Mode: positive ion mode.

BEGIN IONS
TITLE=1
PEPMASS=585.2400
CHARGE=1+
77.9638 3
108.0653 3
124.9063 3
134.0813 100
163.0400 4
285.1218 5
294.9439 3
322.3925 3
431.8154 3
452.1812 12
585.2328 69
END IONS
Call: Low-mass fragments fit 134.0813 C5H12NO3+. Ranked ion formulas (unconfirmed): C21H43N2NaO13P+ (score 0.09, explains 75%). tR 3.2 min.

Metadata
Organism: Cucumis melo (melon)
Acquired on: Q Exactive
Study design: Melon leaves were inoculated with Pseudomonas chlororaphis, Bacbacillus subtilis, a triple mutant, or combinations, to see how bacterization changes the leaf metabolome. Untreated leaves serve as controls, sampled 5 days after treatment.
Treatment: co-inoculation Pseudomonas chlororaphis 1606 + Bacillus subtilis triple mutant
Time: 5 days
Material: leaves
Project: bacterized leaves
MassIVE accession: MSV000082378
